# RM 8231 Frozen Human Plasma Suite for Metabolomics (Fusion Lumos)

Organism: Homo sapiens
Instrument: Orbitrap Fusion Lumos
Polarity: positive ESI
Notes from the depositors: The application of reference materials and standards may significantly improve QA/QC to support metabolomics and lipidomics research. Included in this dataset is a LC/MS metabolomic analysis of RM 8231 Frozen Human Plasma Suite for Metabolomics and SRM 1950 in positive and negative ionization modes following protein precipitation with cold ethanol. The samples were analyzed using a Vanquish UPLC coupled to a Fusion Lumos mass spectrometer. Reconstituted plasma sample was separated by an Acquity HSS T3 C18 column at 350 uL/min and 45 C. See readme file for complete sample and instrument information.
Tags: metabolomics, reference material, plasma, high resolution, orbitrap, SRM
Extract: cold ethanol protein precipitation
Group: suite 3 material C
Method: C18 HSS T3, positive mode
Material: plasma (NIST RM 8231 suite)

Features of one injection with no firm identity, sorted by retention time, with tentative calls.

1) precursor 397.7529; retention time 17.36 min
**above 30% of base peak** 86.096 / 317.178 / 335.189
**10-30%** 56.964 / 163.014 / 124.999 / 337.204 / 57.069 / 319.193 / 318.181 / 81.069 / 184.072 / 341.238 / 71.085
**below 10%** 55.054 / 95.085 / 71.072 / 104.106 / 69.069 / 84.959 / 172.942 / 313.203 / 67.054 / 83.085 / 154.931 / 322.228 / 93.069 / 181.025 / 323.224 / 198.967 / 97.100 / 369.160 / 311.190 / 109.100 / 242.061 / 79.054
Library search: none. No confident formula. Fragments with one fitting formula: 104.106 C5H14NO+, 95.085 C7H11+, 93.069 C7H9+, 86.096 C5H12N+, 83.085 C6H11+, 81.069 C6H9+, 71.085 C5H11+, 69.069 C5H9+, 67.054 C5H7+, 57.069 C4H9+, 55.054 C4H7+.

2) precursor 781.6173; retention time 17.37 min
**above 30% of base peak** 184.073 / 86.096 [C5H12N+]
**10-30%** 598.552 [C40H72NO2+] / 146.981 [C2H5NaO4P+] / 71.073 / 722.543 [C40H78NNaO6P+ (loss of C3H9N)]
**below 10%** 124.999 / 104.106 [C5H14NO+] / 57.070 [C4H9+] / 478.327 / 95.085 / 67.054 / 60.080 / 163.015 / 56.049 / 55.054 / 81.070 / 364.355 / 198.968 / 185.075 / 506.356 / 71.085 / 87.099 / 558.560 / 479.331
Ion formula probably C43H87N2NaO6P+.

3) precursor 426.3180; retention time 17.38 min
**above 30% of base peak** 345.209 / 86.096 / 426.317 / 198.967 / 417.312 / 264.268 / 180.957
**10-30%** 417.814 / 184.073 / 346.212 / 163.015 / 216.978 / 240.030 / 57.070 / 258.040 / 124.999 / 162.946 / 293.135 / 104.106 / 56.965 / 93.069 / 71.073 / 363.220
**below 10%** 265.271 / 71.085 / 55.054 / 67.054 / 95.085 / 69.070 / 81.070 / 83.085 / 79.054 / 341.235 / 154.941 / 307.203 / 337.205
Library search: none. No confident formula. Fragments with one fitting formula: 104.106 C5H14NO+, 95.085 C7H11+, 93.069 C7H9+, 86.096 C5H12N+, 83.085 C6H11+, 81.070 C6H9+, 79.054 C6H7+, 71.085 C5H11+, 69.070 C5H9+, 67.054 C5H7+, 57.070 C4H9+, 55.054 C4H7+.

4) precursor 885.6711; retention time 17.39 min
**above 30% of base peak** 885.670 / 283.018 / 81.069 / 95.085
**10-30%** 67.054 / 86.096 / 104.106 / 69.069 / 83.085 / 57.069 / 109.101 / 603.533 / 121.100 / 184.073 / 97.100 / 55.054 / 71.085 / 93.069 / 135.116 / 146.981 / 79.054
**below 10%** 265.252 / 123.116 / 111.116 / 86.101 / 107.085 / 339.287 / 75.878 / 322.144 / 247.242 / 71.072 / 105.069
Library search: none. No confident formula. Fragments with one fitting formula: 135.116 C10H15+, 123.116 C9H15+, 121.100 C9H13+, 111.116 C8H15+, 109.101 C8H13+, 107.085 C8H11+, 105.069 C8H9+, 104.106 C5H14NO+, 97.100 C7H13+, 95.085 C7H11+, 93.069 C7H9+, 86.096 C5H12N+, 83.085 C6H11+, 81.069 C6H9+, 79.054 C6H7+, 71.085 C5H11+, 69.069 C5H9+, 67.054 C5H7+, 57.069 C4H9+, 55.054 C4H7+. Often a marker: 104.106 (choline); isomers are possible.

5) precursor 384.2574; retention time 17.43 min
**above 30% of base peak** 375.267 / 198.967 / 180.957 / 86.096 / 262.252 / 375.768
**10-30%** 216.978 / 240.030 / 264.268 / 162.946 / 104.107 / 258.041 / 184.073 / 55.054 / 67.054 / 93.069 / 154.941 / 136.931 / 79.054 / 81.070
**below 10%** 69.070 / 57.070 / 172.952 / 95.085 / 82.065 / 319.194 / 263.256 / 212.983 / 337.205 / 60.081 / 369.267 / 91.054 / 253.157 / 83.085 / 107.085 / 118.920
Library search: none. No confident formula. Fragments with one fitting formula: 104.107 C5H14NO+, 95.085 C7H11+, 93.069 C7H9+, 91.054 C7H7+, 86.096 C5H12N+, 83.085 C6H11+, 82.065 C5H8N+, 81.070 C6H9+, 79.054 C6H7+, 69.070 C5H9+, 67.054 C5H7+, 60.081 C3H10N+, 57.070 C4H9+, 55.054 C4H7+. Often a marker: 104.107 (choline); isomers are possible.

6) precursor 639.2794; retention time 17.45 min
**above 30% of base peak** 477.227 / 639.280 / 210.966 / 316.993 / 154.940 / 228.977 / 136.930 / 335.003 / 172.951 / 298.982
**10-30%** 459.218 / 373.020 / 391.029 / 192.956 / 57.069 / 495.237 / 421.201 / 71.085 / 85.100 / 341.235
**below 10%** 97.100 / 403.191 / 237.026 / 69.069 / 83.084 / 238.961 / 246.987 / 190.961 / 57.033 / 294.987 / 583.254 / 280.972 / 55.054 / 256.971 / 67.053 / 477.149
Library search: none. No confident formula. Losses from the precursor: C6H10O5 to 477.227. Fragments with one fitting formula: 57.069 C4H9+, 57.033 C3H5O+, 55.054 C4H7+.

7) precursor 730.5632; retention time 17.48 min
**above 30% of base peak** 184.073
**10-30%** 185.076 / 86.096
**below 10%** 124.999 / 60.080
Ion formula probably C41H79NO7P+. What was isolated is the M+2 isotope of that ion.

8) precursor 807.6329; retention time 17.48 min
**above 30% of base peak** 184.073
**10-30%** 86.096 [C5H12N+] / 624.566 / 185.076
**below 10%** 146.981 [C2H5NaO4P+] / 124.999 / 748.557 [C42H80NNaO6P+ (loss of C3H9N)] / 60.080 / 71.072 / 104.106
Ion formula probably C45H89N2NaO6P+.

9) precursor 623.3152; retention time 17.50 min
**above 30% of base peak** 283.018 [C6H13NaO9P+] / 341.304 [C21H41O3+] / 443.251 [C21H41NaO6P+] / 623.310 [C27H53NaO12P+ (precursor)] / 301.016 / 265.007 [C6H11NaO8P+] / 357.044
**10-30%** 203.052 [C6H12NaO6+] / 176.991 [C3H7NaO5P+] / 57.070 [C4H9+] / 461.262 / 71.085 [C5H11+] / 95.085 [C7H11+] / 81.069 [C6H9+] / 85.101 [C6H13+]
**below 10%** 67.054 [C5H7+] / 213.000 / 195.002 [C3H9NaO6P+] / 97.101 [C7H13+] / 86.096 / 83.085 [C6H11+] / 120.966 / 381.296 [C23H41O4+] / 109.100 [C8H13+] / 69.069 [C5H9+] / 279.010 [C5H12O11P+] / 104.106 / 55.054 [C4H7+] / 79.054 [C6H7+] / 91.054 [C7H7+] / 240.995 [C2H10O11P+] / 198.985 / 412.803 / 443.181 / 375.052 / 123.116
A weak lead: LPI 18:0, C27H53O12P, [M+Na]+.

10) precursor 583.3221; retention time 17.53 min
**above 30% of base peak** 155.010 [C3H8O5P+] / 342.309
**10-30%** 98.984 [H4O4P+] / 57.069 [C4H9+] / 71.085 [C5H11+] / 95.085 [C7H11+] / 341.306 / 156.013 / 85.101 [C6H13+] / 236.237 / 81.069 [C6H9+]
**below 10%** 67.054 [C5H7+] / 69.069 [C5H9+] / 83.085 [C6H11+] / 109.100 [C8H13+] / 97.101 [C7H13+] / 55.054 [C4H7+] / 58.073 / 93.069 [C7H9+] / 81.033 [C5H5O+] / 317.063 / 57.033 [C3H5O+] / 104.107 / 268.272 / 109.028 [C6H5O2+] / 264.268 / 79.054 / 98.104 / 262.252 / 525.438 / 111.116 / 72.089 / 96.088 / 184.073 / 123.116 / 267.269
Likely the lipid LPI 18:0 (C27H53O12P, [M+H-H2O]+).

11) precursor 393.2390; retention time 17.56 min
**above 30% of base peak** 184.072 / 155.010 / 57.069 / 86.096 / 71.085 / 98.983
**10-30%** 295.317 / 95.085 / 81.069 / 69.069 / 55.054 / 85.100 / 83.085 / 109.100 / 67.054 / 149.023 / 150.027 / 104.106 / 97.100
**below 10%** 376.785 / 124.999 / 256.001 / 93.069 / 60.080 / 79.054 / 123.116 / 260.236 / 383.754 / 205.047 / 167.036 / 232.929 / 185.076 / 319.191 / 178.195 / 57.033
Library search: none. No confident formula. Fragments with one fitting formula: 123.116 C9H15+, 109.100 C8H13+, 104.106 C5H14NO+, 97.100 C7H13+, 95.085 C7H11+, 93.069 C7H9+, 86.096 C5H12N+, 85.100 C6H13+, 83.085 C6H11+, 81.069 C6H9+, 79.054 C6H7+, 71.085 C5H11+, 69.069 C5H9+, 67.054 C5H7+, 60.080 C3H10N+, 57.069 C4H9+, 55.054 C4H7+.

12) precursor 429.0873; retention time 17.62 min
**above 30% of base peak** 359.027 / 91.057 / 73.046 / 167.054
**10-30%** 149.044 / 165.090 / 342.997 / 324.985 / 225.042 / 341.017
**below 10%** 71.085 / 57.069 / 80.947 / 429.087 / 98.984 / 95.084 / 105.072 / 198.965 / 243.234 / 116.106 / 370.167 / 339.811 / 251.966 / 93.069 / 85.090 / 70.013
Likely siloxane background ion.

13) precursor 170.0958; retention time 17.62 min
**above 30% of base peak** 170.095 [C12H12N+ (precursor)] / 93.056 [C6H7N+•] / 92.049 [C6H6N+ (loss of C6H6)]
**below 10%** 124.075 / 65.038 [C5H5+] / 70.064 [C4H8N+] / 110.059 / 152.070 / 153.069 [C12H9+ (loss of NH3)] / 96.044 / 142.086 / 98.059 / 68.049 [C4H6N+] / 80.049 [C5H6N+ (loss of C7H6)] / 55.054 [C4H7+] / 96.080 / 82.064 [C5H8N+ (loss of C7H4)] / 134.059 / 126.054 / 79.054 [C6H7+ (loss of C6H5N)] / 61.938 / 86.059 / 56.049 / 55.017 / 105.942 / 84.080 / 69.069 / 155.084 / 81.033 / 110.070 / 107.943 / 128.061 / 114.054 / 58.065 / 56.964 / 72.044
Composition C12H12N+; not identified further. Likely class: Benzene and substituted derivatives. This scan alone may not settle the call.

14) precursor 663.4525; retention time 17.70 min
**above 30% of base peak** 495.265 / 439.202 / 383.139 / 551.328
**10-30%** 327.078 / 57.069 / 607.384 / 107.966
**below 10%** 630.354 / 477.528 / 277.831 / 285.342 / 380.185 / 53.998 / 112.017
Composition C42H64O4P+; not identified further.

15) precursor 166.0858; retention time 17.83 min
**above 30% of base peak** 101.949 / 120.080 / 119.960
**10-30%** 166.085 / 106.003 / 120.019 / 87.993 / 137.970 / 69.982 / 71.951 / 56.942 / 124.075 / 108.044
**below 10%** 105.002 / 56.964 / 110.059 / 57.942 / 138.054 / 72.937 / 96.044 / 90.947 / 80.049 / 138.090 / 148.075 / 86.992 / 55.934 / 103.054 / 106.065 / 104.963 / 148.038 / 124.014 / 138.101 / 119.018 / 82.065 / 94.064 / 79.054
Composition C9H12NO2+; not identified further.

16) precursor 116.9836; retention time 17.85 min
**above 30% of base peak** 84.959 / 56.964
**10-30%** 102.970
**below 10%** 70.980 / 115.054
Likely inorganic or metal-containing ion.
